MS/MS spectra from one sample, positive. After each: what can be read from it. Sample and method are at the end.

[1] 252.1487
> 20 %	123.0900 [C7H11N2+ loss of C9H7N] 252.1490 [C16H18N3+ (precursor)] 130.0646 [C9H8N+ loss of C7H10N2]
5–20 %	103.0557 131.0539 169.0279
≤ 5 %	142.0493 237.0630 224.8771 106.0639 227.0851 193.1305 121.9209 155.9772 230.0822 122.0339 135.0556 74.9298 125.0974 241.1474 136.0997 135.0894 178.0310 217.0823
Annotation: Likely formula C16H17N3 ([M+H]+, ion C16H18N3+). Likely class: Indoles and derivatives. This scan alone may not settle the call. Estimated probability 0.72. Elutes at 204 s.

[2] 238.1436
> 20 %	238.1431 [C13H20NO3+ (precursor)] 178.1234 [C11H16NO+ loss of C2H4O2] 136.1133 [C9H14N+ loss of C4H6O3]
5–20 %	148.0743 [C9H10NO+ loss of C4H10O2] 109.0647 [C7H9O+ loss of C6H11NO2] 121.0898 179.1223 150.1264 [C10H16N+ loss of C3H4O3] 120.0855 177.9953
≤ 5 %	149.0899 119.0848 [C9H11+ loss of C4H9NO3] 167.1246 128.0607 141.0996 162.0923 86.0942 208.0760 117.0721 135.1023 162.0785 177.9423 153.0609 196.1311 137.1153 138.0905 188.0492 197.1313
Annotation: Likely formula C13H19NO3 ([M+H]+, ion C13H20NO3+). Estimated probability 0.79. Elutes at 208 s.

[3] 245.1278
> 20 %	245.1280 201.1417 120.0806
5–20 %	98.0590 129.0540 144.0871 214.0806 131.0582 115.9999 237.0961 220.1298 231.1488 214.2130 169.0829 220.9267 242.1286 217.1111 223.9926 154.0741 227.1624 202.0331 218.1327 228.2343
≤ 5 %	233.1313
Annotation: Ion formula C14H17N2O2+; adduct and structure open. This scan alone may not settle the call. Elutes at 211 s.

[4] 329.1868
> 20 %	148.0752 [C9H10NO+ loss of C10H15NO2] 329.1860 [C19H25N2O3+ (precursor)] 208.0945 [C11H14NO3+ loss of C8H11N] 149.0785
5–20 %	209.0976 94.0260 243.0560 148.0399 [C8H6NO2+ loss of C11H19NO] 245.1278 [C14H17N2O2+ loss of C5H8O] 197.1299 [C10H17N2O2+ loss of C9H8O]
≤ 5 %	207.0314 161.0678 101.0155 93.0735 180.0715 244.0932 184.1326 [C10H18NO2+ loss of C9H7NO] 244.1485 86.0938 185.1542 152.0323 193.0808 223.0412 239.1114 229.2026 150.0722 188.0657 261.9952
Annotation: Ion formula probably C19H25N2O3+. Estimated probability 0.67. Elutes at 215 s.

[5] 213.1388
> 20 %	213.1382 [C14H17N2+ (precursor)] 122.0838
5–20 %	123.0846
≤ 5 %	121.0789 119.0432 155.0780 171.0457 129.0897 163.0287 139.0154 199.0764 163.0051 205.1042 84.9592 139.0691 141.0538 91.0531 [C7H7+ loss of C7H10N2] 114.0907 139.0843 114.0793 145.0443 178.0490 113.0356 135.0719 184.1409 142.9838 154.0733 80.0436
Annotation: Ion formula probably C14H17N2+. Estimated probability 0.64. Elutes at 217 s.

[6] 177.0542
> 20 %	149.0232 [C8H5O3+ loss of C2H4]
5–20 %	123.0914 121.0268 [C7H5O2+ loss of C3H4O] 150.0239
≤ 5 %	177.0545 [C10H9O3+ (precursor)] 121.0789 167.0371 92.0528 167.1166 137.1198 105.0668 128.9548 112.0300 138.0211 130.0596 158.0525 93.0230 122.0137 133.0190 130.9936 152.0273 119.0479 151.1332
Annotation: Tentatively Monoethyl phthalate, CCOC(=O)c1ccccc1C(=O)O (C10H10O4, [M+H-H2O]+). Estimated probability 0.51. Elutes at 219 s.
Ranked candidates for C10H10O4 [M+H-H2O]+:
- Monoethyl phthalate, CCOC(=O)c1ccccc1C(=O)O, p=0.51
- other, p=0.49

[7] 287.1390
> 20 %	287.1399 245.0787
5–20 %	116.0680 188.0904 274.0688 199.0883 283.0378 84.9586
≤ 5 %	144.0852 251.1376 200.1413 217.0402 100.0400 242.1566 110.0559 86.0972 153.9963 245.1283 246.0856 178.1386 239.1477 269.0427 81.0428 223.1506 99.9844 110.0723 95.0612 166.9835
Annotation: Ion formula probably C16H19N2O3+. This scan alone may not settle the call. Elutes at 219 s.

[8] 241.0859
> 20 %	209.0593 [C14H9O2+ loss of CH4O]
5–20 %	210.0631 152.0593 153.0665
≤ 5 %	169.0707 148.9484 149.0221 194.1490 163.1120 129.0582 181.0719 129.0238 86.0998 197.0958 151.0569 211.0678 169.0240 87.0936 208.9756 155.0796 209.1097 221.0540 179.0577 239.1312
Annotation: Likely formula C15H12O3 ([M+H]+, ion C15H13O3+). This scan alone may not settle the call. Estimated probability 0.93. Elutes at 221 s.
Ranked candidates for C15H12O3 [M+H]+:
- Methyl 2-benzoylbenzoate, COC(=O)c1ccccc1C(=O)c1ccccc1, p=0.35
- other, p=0.65

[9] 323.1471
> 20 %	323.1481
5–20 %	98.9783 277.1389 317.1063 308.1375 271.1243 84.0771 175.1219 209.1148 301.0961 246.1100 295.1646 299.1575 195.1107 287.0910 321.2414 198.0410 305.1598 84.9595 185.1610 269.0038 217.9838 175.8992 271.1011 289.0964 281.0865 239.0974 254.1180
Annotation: Ion formula probably C15H24NaO6+. Another ion of the same compound would help confirm this. Elutes at 228 s.

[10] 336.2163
> 20 %	182.0790 [C9H12NO3+ loss of C10H18O] 136.0748 [C8H10NO+] 165.0545 [C9H9O3+ loss of C10H21NO] 331.1212
5–20 %	123.0462 183.0867 119.0492 [C8H7O+] 131.0443 110.0772 155.1266 182.0435 [C8H8NO4+ loss of C11H22] 166.0569 270.1343 290.1925 164.0508 213.1213 232.1009 332.8460 123.0079 290.2169 138.0611 166.1339 156.0242 258.8678 263.0898 315.6666 81.0683 [C6H9+] 84.0751
Annotation: [M+H]+ of C19H29NO4; probably C10:0 N-Acyl Tyrosine, CCCCCCCCCC(=O)NC(Cc1ccc(O)cc1)C(=O)O or a near isomer. Likely class: Carboxylic acids and derivatives. Estimated probability 0.75. Elutes at 230 s.
Ranked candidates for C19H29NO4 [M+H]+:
- C10:0 N-Acyl Tyrosine, CCCCCCCCCC(=O)NC(Cc1ccc(O)cc1)C(=O)O, p=0.33
- other, p=0.67

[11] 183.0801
> 20 %	183.0793 [C13H11O+ (precursor)] 105.0326 [C7H5O+ loss of C6H6]
5–20 %	106.0355 155.1189
≤ 5 %	90.9448 159.9683 95.0864 165.0089 169.0930 113.9679 149.0123 168.0567 77.0365 107.9483 160.0526 170.0091 140.9604 137.9558 161.0517 164.0737 125.9654 131.9712 157.9806 155.9825 128.9783 163.0608 114.9537 134.0114
Annotation: Tentatively Benzophenone, O=C(c1ccccc1)c1ccccc1 (C13H10O, [M+H]+). This scan alone may not settle the call. Estimated probability 0.53. Elutes at 234 s.
Ranked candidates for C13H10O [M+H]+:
- Benzophenone, O=C(c1ccccc1)c1ccccc1, p=0.53
- other, p=0.47

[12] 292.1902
> 20 %	120.0803 [C8H10N+ loss of C9H16O3] 166.0849 [C9H12NO2+ loss of C8H14O]
5–20 %	121.0829 103.0525 [C8H7+ loss of C9H19NO3] 167.0897 127.1032 148.8978
≤ 5 %	91.0527 [C7H7+] 131.0492 [C9H7O+ loss of C8H19NO2] 241.2001 247.1346 [C15H19O3+ loss of C2H7N] 270.0880 234.1201 109.0997 186.0135 245.1133 79.0348 226.8241 247.1582 189.0493 227.0972 244.0981 170.0627 270.1672 211.1408 84.0865 97.1011 264.0929
Annotation: Tentatively Phe-C8:0, CCCCCCCC(=O)NC(Cc1ccccc1)C(=O)O (C17H25NO3, [M+H]+). Likely class: Carboxylic acids and derivatives. Estimated probability 0.59. Elutes at 234 s.
Ranked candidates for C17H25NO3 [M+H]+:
- Phe-C8:0, CCCCCCCC(=O)NC(Cc1ccccc1)C(=O)O, p=0.59
- other, p=0.41

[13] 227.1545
> 20 %	227.1540 [C15H19N2+ (precursor)]
5–20 %	121.0758 [C7H9N2+ loss of C8H10]
≤ 5 %	211.1209 [C14H15N2+ loss of CH4] 139.0875 212.1275 181.0945 80.0475 195.1053 197.1088 [C13H13N2+ loss of C2H6] 141.0707 [C11H9+ loss of C4H10N2] 171.0974 209.1110 120.0845 169.0965 119.0846 [C9H11+ loss of C6H8N2] 81.0417 114.0992 210.1382 196.0972 105.0656 194.0877
Annotation: Ion formula probably C15H19N2+. This scan alone may not settle the call. Estimated probability 0.78. Elutes at 235 s.

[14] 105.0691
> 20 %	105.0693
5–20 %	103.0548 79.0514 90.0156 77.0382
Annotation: Ion formula C8H9+; adduct and structure open. This scan alone may not settle the call. Elutes at 236 s.

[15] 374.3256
> 20 %	255.2312 [C16H31O2+ loss of C5H13NO2] 374.3248 [C21H44NO4+ (precursor)]
5–20 %	256.2354
≤ 5 %	85.0995 257.2347 331.1105 211.1480 95.0858 294.9670 349.0750 155.1602 167.0798 120.0783 134.0098 192.8865 130.0620 328.9991 311.0267 152.0797 276.9158
Annotation: Tentatively bis(2-hydroxyethyl)-methyl-(2-tetradecanoyloxyethyl)azanium, CCCCCCCCCCCCCC(=O)OCC[N+](C)(CCO)CCO or a related isomer (C21H44NO4, [M]+). This scan alone may not settle the call. Estimated probability 0.68. Elutes at 257 s.
Ranked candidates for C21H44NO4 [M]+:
- bis(2-hydroxyethyl)-methyl-(2-tetradecanoyloxyethyl)azanium, CCCCCCCCCCCCCC(=O)OCC[N+](C)(CCO)CCO, p=0.68
- other, p=0.32

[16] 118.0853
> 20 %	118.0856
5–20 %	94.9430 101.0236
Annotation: Ion formula probably C5H12NO2+. This scan alone may not settle the call. Elutes at 288 s.

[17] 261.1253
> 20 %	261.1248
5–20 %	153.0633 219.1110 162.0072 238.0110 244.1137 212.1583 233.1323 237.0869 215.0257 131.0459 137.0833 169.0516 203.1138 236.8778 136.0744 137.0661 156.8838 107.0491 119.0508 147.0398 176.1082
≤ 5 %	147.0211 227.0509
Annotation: Ion formula probably C14H17N2O3+. This scan alone may not settle the call. Elutes at 293 s.

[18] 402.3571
> 20 %	283.2630 [C18H35O2+ loss of C5H13NO2] 402.3576 [C23H48NO4+ (precursor)]
5–20 %	284.2675
≤ 5 %	85.1008
Annotation: [M]+ of C23H48NO4; probably 2-hexadecanoyloxyethyl-bis(2-hydroxyethyl)-methylazanium, CCCCCCCCCCCCCCCC(=O)OCC[N+](C)(CCO)CCO or a near isomer. Estimated probability 0.70. Elutes at 295 s.
Ranked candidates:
- 2-hexadecanoyloxyethyl-bis(2-hydroxyethyl)-methylazanium, CCCCCCCCCCCCCCCC(=O)OCC[N+](C)(CCO)CCO as [M]+, p=0.70
- 2-[2-[2-(methylamino)ethoxy]ethoxy]ethyl hexadecanoate, CCCCCCCCCCCCCCCC(=O)OCCOCCOCCNC as [M+H]+, p=0.03
- other, p=0.27

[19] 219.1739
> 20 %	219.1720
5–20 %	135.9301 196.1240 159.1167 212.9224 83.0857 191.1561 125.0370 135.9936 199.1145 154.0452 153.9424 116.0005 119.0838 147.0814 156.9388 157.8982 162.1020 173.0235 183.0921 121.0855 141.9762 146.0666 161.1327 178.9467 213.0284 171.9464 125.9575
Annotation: Ion formula probably C15H23O+. This scan alone may not settle the call. Elutes at 300 s.

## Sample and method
Sample origin: Escherichia coli
MS platform: maXis 4G
Sample: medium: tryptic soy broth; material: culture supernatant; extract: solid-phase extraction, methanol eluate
Title: AMG Bloom Attack
Accession: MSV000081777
